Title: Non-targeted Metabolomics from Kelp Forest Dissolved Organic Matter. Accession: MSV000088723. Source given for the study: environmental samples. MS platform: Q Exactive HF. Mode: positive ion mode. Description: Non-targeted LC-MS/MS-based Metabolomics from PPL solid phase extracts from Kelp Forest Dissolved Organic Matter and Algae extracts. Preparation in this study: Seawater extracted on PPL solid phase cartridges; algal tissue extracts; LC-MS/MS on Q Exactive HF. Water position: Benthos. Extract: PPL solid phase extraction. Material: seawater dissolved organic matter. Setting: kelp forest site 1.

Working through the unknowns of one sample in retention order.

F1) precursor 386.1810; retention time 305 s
57.0706 (8, C4H9+), 74.0971 (100, C4H12N+), 93.0707 (2), 97.0652 (3), 99.0443 (5, C5H7O2+), 105.0703 (2), 107.0856 (2), 109.0649 (3), 119.0857 (3), 121.0643 (2), 121.1011 (2), 135.0802 (2), 139.0748 (2), 145.1010 (3), 147.0801 (3), 159.0797 (3), 173.0964 (3), 191.1066 (2), 199.1121 (2), 203.1064 (3), 210.1481 (4), 217.0856 (3), 217.1221 (3), 231.1017 (2), 236.1641 (13), 245.1173 (3), 263.1264 (3), 273.1106 (3), 287.1261 (2), 291.1231 (4), 305.1378 (4), 319.1193 (2), 323.1497 (4), 333.1313 (3), 333.1722 (2), 351.1441 (4, C18H23O7+ (H2O + NH3 lost))
Call: Ion formula probably C18H28NO8+.

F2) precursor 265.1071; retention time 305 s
105.0702 (39, C8H9+), 107.0859 (52, C8H11+), 119.0859 (61, C9H11+), 121.0649 (38, C8H9O+), 131.0856 (74, C10H11+), 133.1011 (43, C10H13+), 135.0805 (65, C9H11O+), 145.0648 (39, C10H9O+), 145.1012 (71, C11H13+), 149.0597 (41, C9H9O2+), 149.0965 (58, C10H13O+), 159.0804 (84, C11H11O+), 159.1170 (72, C12H15+), 161.0959 (55, C11H13O+), 163.0753 (61, C10H11O2+), 163.1115 (40, C11H15O+), 173.0235 (88), 173.0962 (68, C12H13O+ (C2H4O4 lost)), 173.1327 (39), 177.0545 (40, C10H9O3+ (C4H8O2 lost)), 177.0913 (93, C11H13O2+ (C3H4O3 lost)), 187.0758 (67, C12H11O2+ (C2H6O3 lost)), 187.1116 (65, C13H15O+ (CH2O4 lost)), 191.0696 (55), 191.1066 (76, C12H15O2+ (C2H2O3 lost)), 201.0181 (41), 201.0907 (42, C13H13O2+ (CH2O2 + H2O lost)), 201.1261 (40), 205.0513 (40), 205.0844 (100), 205.1206 (66), 219.0286 (67), 219.1006 (58), 219.1379 (66), 233.0444 (85), 247.1333 (56)
Call: Composition C14H17O5+; not identified further.

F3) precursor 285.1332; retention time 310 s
93.0704 (14, C7H9+), 105.0701 (27, C8H9+), 107.0859 (20, C8H11+), 109.0652 (12, C7H9O+), 119.0858 (24, C9H11+), 121.1013 (18, C9H13+), 123.0806 (23, C8H11O+), 133.0653 (19, C9H9O+), 133.1014 (12, C10H13+), 135.0808 (15, C9H11O+), 143.0858 (11, C11H11+), 147.0805 (29, C10H11O+), 149.0959 (17, C10H13O+), 151.0754 (36, C9H11O2+), 155.0860 (11, C12H11+), 161.0963 (18, C11H13O+), 165.0908 (29, C10H13O2+), 169.1008 (14, C13H13+), 175.0750 (27, C11H11O2+), 179.0704 (98, C10H11O3+), 179.1066 (24, C11H15O2+), 183.0807 (12, C13H11O+), 183.1176 (17), 189.0906 (14, C12H13O2+ (C2H8O4 lost)), 193.0858 (58, C11H13O3+ (C3H8O3 lost)), 197.0978 (22), 197.1328 (14), 207.1012 (32, C12H15O3+ (C2H6O3 lost)), 211.1136 (16), 221.0800 (33), 225.0900 (13), 225.1103 (100), 235.0961 (12), 239.1458 (15), 253.1064 (42), 257.1191 (15)
Call: Ion C14H21O6+, likely [M+H]+ of C14H20O6; structure open.

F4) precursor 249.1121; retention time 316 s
91.0545 (17, C7H7+), 93.0705 (18, C7H9+), 105.0701 (43, C8H9+), 107.0858 (21, C8H11+), 119.0858 (45, C9H11+), 129.0700 (19, C10H9+), 131.0858 (21, C10H11+), 133.0645 (23, C9H9O+), 133.1013 (51, C10H13+), 135.0809 (18, C9H11O+), 143.0858 (37, C11H11+), 145.1011 (33, C11H13+), 147.0802 (51, C10H11O+), 147.1163 (27, C11H15+), 149.0960 (32, C10H13O+), 157.1012 (41, C12H13+ (C2H4O4 lost)), 159.1168 (45, C12H15+ (C2H2O4 lost)), 161.0600 (31, C10H9O2+ (C4H8O2 lost)), 161.0962 (85, C11H13O+ (C3H4O3 lost)), 171.0805 (21, C12H11O+ (C2H6O3 lost)), 171.1166 (21, C13H15+ (CH2O4 lost)), 175.0752 (55, C11H11O2+ (C3H6O2 lost)), 175.1118 (58, C12H15O+ (C2H2O3 lost)), 189.0545 (49, C11H9O3+ (C3H8O lost)), 189.0905 (100), 189.1270 (46), 203.0708 (25, C12H11O3+ (C2H6O lost)), 203.1066 (80, C13H15O2+ (CH2O2 lost)), 203.1425 (30), 207.0995 (18), 217.0853 (26), 221.1158 (21), 231.0656 (17), 231.1008 (39), 231.1386 (32), 249.1129 (74, C14H17O4+ (precursor))
Call: Composition C14H17O4+; not identified further.

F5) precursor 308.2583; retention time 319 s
55.0186 (3), 69.0705 (100, C5H9+), 73.0653 (3), 74.0970 (28, C4H12N+), 84.0449 (2), 84.0814 (4), 86.0605 (5, C4H8NO+), 87.0445 (10, C4H7O2+), 93.0703 (2), 98.0601 (8, C5H8NO+), 102.0554 (6, C4H8NO2+), 104.0709 (35, C4H10NO2+), 105.0700 (2), 116.0707 (17, C5H10NO2+), 119.0858 (3), 124.0757 (2), 152.1069 (4), 166.1596 (3), 170.1176 (19, C9H16NO2+), 172.1333 (16, C9H18NO2+), 184.1335 (9, C10H18NO2+), 202.1280 (2), 203.1072 (2), 216.1064 (2), 230.1213 (3), 238.1799 (12, C14H24NO2+ (C5H10 lost)), 240.1961 (27, C14H26NO2+ (C5H8 lost)), 244.1405 (2), 248.0960 (3), 248.1290 (5), 262.1131 (3), 262.1451 (3), 276.0882 (3), 276.1251 (5), 290.1433 (4), 308.2592 (15, C19H34NO2+ (precursor))
Call: Ion formula probably C19H34NO2+. The call may need more than this one scan.

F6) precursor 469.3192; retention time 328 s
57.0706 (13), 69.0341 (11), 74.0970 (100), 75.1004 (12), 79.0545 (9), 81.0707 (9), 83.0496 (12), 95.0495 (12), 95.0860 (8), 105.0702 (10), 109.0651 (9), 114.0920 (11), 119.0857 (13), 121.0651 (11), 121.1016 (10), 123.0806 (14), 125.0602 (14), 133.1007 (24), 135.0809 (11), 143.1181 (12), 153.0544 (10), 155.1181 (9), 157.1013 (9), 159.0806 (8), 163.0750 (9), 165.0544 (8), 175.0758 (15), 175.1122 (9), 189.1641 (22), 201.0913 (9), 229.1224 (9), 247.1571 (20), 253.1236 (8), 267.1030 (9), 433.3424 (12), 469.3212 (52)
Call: Fragments with one fitting formula: 159.0806 C11H11O+, 157.1013 C12H13+, 155.1181 C8H15N2O+, 143.1181 C7H15N2O+, 135.0809 C9H11O+, 125.0602 C7H9O2+, 123.0806 C8H11O+, 121.1016 C9H13+, 121.0651 C8H9O+, 119.0857 C9H11+, 114.0920 C6H12NO+, 109.0651 C7H9O+, 105.0702 C8H9+, 95.0860 C7H11+, 95.0495 C6H7O+, 83.0496 C5H7O+, 79.0545 C6H7+, 74.0970 C4H12N+, 69.0341 C4H5O+. No confident formula. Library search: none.

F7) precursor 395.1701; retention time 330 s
74.0970 (100), 83.0498 (54, C5H7O+), 95.0494 (49, C6H7O+), 109.0653 (61, C7H9O+), 119.0856 (45, C9H11+), 135.0805 (46, C9H11O+), 137.0598 (43, C8H9O2+), 157.1014 (44, C12H13+), 159.0810 (57, C11H11O+), 159.1169 (45, C12H15+), 171.1162 (43), 173.0962 (58, C12H13O+), 175.0755 (42, C11H11O2+), 185.0961 (47, C13H13O+), 187.1115 (59, C13H15O+), 189.0906 (49, C12H13O2+), 199.1115 (42, C14H15O+), 201.0911 (46, C13H13O2+), 203.1063 (50, C13H15O2+), 211.1114 (47, C15H15O+), 215.1072 (65, C14H15O2+), 229.0862 (48, C14H13O3+), 229.1224 (72, C15H17O2+), 239.1060 (52), 243.1021 (49, C15H15O3+), 253.1214 (50), 257.1167 (70), 271.1322 (71), 275.1281 (47, C16H19O4+), 285.1119 (44, C17H17O4+), 289.1071 (41, C16H17O5+), 299.1282 (49, C18H19O4+ (C2H8O4 lost)), 303.1245 (49, C17H19O5+ (C3H8O3 lost)), 317.1385 (48, C18H21O5+ (C2H6O3 lost)), 377.1613 (42, C20H25O7+ (H2O lost)), 395.1759 (66)
Call: Ion formula probably C20H27O8+.

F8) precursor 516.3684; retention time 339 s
57.0706 (9, C4H9+), 58.0291 (2), 67.0550 (2), 74.0970 (95, C4H12N+), 93.0703 (2), 95.0499 (2), 107.0863 (2), 109.0648 (3), 119.0860 (3), 141.0555 (3), 147.1166 (3), 161.0952 (3), 161.1194 (3), 162.1285 (3), 165.0911 (2), 171.1995 (2), 183.1014 (3), 190.1583 (3), 218.1368 (9), 229.1224 (2), 303.3167 (2), 346.2371 (13), 364.2483 (100, C21H34NO4+), 364.2880 (2), 516.3668 (9, C31H50NO5+ (precursor))
Call: Ion formula probably C31H50NO5+.

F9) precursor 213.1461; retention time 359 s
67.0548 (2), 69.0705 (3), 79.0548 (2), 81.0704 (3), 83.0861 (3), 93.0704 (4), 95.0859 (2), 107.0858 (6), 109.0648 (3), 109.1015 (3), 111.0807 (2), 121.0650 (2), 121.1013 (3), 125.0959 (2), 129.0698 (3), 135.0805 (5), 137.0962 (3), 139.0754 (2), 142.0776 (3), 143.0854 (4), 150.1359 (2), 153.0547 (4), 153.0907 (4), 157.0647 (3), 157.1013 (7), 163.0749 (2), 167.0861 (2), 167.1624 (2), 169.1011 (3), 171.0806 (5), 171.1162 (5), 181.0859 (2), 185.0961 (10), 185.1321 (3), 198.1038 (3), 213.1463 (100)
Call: Fragments with one fitting formula: 137.0962 C9H13O+. No confident formula. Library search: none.

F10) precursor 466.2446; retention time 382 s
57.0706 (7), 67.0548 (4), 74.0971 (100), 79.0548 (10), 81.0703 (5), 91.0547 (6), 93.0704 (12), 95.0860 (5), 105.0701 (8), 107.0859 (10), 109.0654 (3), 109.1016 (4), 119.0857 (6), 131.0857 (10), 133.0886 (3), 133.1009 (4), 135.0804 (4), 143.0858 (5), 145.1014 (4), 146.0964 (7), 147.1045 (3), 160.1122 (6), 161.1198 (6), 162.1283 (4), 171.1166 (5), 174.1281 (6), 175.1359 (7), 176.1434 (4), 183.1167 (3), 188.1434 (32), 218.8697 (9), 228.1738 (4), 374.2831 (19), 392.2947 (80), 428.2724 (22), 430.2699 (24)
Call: Losses from the precursor: HCl to 430.2699. Fragments with one fitting formula: 174.1281 C12H16N+, 160.1122 C11H14N+, 146.0964 C10H12N+, 131.0857 C10H11+, 119.0857 C9H11+, 107.0859 C8H11+, 105.0701 C8H9+, 95.0860 C7H11+, 93.0704 C7H9+, 91.0547 C7H7+, 81.0703 C6H9+, 79.0548 C6H7+, 74.0971 C4H12N+. No confident formula. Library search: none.

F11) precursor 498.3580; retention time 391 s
55.0550 (1, C4H7+), 67.0548 (4, C5H7+), 69.0704 (1, C5H9+), 70.0657 (1, C4H8N+), 74.0970 (8, C4H12N+), 79.0548 (6, C6H7+), 81.0704 (5, C6H9+), 91.0547 (2, C7H7+), 93.0703 (12, C7H9+), 94.0656 (1, C6H8N+), 95.0859 (1, C7H11+), 105.0703 (2, C8H9+), 107.0858 (8, C8H11+), 108.0813 (1, C7H10N+), 109.1016 (1, C8H13+), 119.0856 (2, C9H11+), 121.1007 (1, C9H13+), 122.0966 (2, C8H12N+), 133.1010 (2, C10H13+), 135.1168 (4, C10H15+), 136.1121 (1, C9H14N+), 145.1010 (2, C11H13+), 146.0965 (2, C10H12N+), 147.1164 (1, C11H15+), 150.1282 (1, C10H16N+), 161.1199 (3, C11H15N+•), 162.1276 (8, C11H16N+), 164.1435 (2, C11H18N+), 188.1429 (1), 190.1590 (4, C13H20N+), 260.2002 (1), 286.2160 (2), 346.2376 (2), 364.2495 (1, C21H34NO4+), 480.3471 (19), 498.3573 (100, C31H48NO4+ (precursor))
Call: Composition C31H48NO4+; not identified further.

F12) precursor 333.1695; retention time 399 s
95.0860 (27, C7H11+), 107.0860 (29, C8H11+), 119.0857 (35, C9H11+), 135.0803 (31, C9H11O+), 143.0858 (30, C11H11+), 145.1010 (36, C11H13+), 147.0810 (29, C10H11O+), 157.1013 (37, C12H13+), 159.0807 (27, C11H11O+), 159.1166 (39, C12H15+), 161.0962 (29, C11H13O+), 169.1016 (28, C13H13+), 171.1173 (52, C13H15+), 173.0966 (36, C12H13O+), 185.0963 (40, C13H13O+), 185.1330 (34, C14H17+), 187.1110 (31), 199.1115 (48, C14H15O+), 213.0913 (32, C14H13O2+), 213.1271 (47, C15H17O+), 217.0856 (27, C13H13O3+), 217.1221 (28, C14H17O2+), 227.1066 (57, C15H15O2+), 227.1433 (44, C16H19O+), 231.1375 (28), 241.1233 (33, C16H17O2+ (C3H8O3 lost)), 241.1575 (39), 255.1029 (33, C16H15O3+ (C3H10O2 lost)), 255.1382 (45, C17H19O2+ (C2H6O3 lost)), 269.1531 (41), 273.1126 (38, C16H17O4+ (C3H8O lost)), 273.1492 (46, C17H21O3+ (C2H4O2 lost)), 287.1279 (30, C17H19O4+ (C2H6O lost)), 287.1641 (57, C18H23O3+ (CH2O2 lost)), 315.1595 (39, C19H23O4+ (H2O lost)), 333.1697 (100, C19H25O5+ (precursor))
Call: Ion C19H25O5+, likely [M+H]+ of C19H24O5; structure open.
Structure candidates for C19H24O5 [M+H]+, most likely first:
  CC(C)C1OC(=O)C=C2C1=CC1OC(=O)C3(C)CCC(O)C2(C)C13, p=0.06
  Nagilactone g, CC(C)C1OC(=O)C=C2C3(C)CCCC4(C)C(=O)OC(C43)C3OC213, p=0.05
  not listed, p=0.89

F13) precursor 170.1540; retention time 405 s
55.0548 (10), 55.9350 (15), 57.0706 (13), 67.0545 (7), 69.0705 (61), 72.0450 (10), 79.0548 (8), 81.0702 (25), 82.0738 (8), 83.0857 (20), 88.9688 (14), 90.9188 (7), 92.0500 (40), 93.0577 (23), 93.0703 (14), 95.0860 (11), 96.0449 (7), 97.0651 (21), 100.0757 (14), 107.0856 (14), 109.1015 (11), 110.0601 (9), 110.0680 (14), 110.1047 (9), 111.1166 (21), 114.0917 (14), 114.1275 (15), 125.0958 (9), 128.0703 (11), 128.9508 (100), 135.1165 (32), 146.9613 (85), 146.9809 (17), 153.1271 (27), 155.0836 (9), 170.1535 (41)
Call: Ion formula probably C10H20NO+.

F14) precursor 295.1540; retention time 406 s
84.0450 (50), 85.0483 (24), 105.0701 (17, C8H9+), 107.0861 (23, C8H11+), 119.0859 (28, C9H11+), 121.1013 (15, C9H13+), 131.0856 (15, C10H11+), 133.1012 (24, C10H13+), 135.0802 (16, C9H11O+), 145.1015 (17, C11H13+), 147.0808 (24, C10H11O+), 147.1164 (21, C11H15+), 151.0753 (16, C9H11O2+), 157.1011 (21, C12H13+), 161.0960 (33, C11H13O+), 161.1322 (17, C12H17+), 171.1168 (26, C13H15+), 175.0755 (24, C11H11O2+), 175.1117 (33, C12H15O+), 189.0914 (25, C12H13O2+), 189.1274 (34, C13H17O+), 199.1120 (16, C14H15O+ (C2H8O4 lost)), 203.0704 (15), 203.1062 (27), 207.0991 (16), 217.0857 (16, C13H13O3+ (C3H10O2 lost)), 217.1223 (45, C14H17O2+ (C2H6O3 lost)), 219.0961 (15), 220.0290 (35), 221.0323 (100), 221.1175 (15, C13H17O3+ (C3H6O2 lost)), 231.1371 (14), 235.1325 (39), 245.1168 (15), 249.1491 (15, C15H21O3+ (CH2O2 lost)), 263.1280 (19, C15H19O4+ (CH4O lost))
Call: Composition C16H23O5+; not identified further.

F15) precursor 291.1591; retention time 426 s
81.0705 (33, C6H9+), 93.0703 (39, C7H9+), 95.0860 (33, C7H11+), 105.0703 (38, C8H9+), 107.0863 (40, C8H11+), 119.0857 (56, C9H11+), 133.1019 (32, C10H13+), 135.0809 (36, C9H11O+), 143.0855 (57, C11H11+), 145.1016 (54, C11H13+), 157.1011 (79, C12H13+), 159.1175 (46, C12H15+), 161.0961 (40, C11H13O+), 171.0801 (34, C12H11O+), 171.1175 (80, C13H15+), 173.1329 (32, C13H17+), 175.1122 (53, C12H15O+), 185.0957 (45, C13H13O+), 185.1327 (61, C14H17+), 187.1120 (36, C13H15O+), 189.0912 (64, C12H13O2+), 189.1273 (35, C13H17O+), 199.1118 (46, C14H15O+ (C3H8O3 lost)), 203.1070 (74, C13H15O2+ (C4H8O2 lost)), 203.1430 (34, C14H19O+ (C3H4O3 lost)), 213.0912 (47, C14H13O2+ (C3H10O2 lost)), 213.1269 (47), 217.0852 (43), 217.1226 (65, C14H17O2+ (C3H6O2 lost)), 231.1010 (88), 231.1383 (80, C15H19O2+ (C2H4O2 lost)), 243.2512 (100), 245.1180 (39, C15H17O3+ (C2H6O lost)), 245.1539 (82, C16H21O2+ (CH2O2 lost)), 273.1487 (58, C17H21O3+ (H2O lost)), 291.1593 (96, C17H23O4+ (precursor))
Call: Composition C17H23O4+; not identified further.

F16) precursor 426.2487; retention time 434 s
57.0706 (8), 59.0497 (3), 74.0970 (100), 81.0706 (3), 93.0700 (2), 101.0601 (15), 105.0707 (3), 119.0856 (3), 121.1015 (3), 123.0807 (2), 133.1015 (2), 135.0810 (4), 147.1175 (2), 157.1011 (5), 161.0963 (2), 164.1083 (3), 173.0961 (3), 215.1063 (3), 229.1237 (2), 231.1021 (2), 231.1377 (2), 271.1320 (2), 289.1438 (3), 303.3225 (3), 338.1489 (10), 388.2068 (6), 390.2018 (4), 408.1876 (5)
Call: Tentative formulas, best first: C22H36NO7+ 0.61. If C22H36NO7+: main product ions: 157.1011 C12H13+, 101.0601 C5H9O2+, 57.0706 C4H9+. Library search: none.
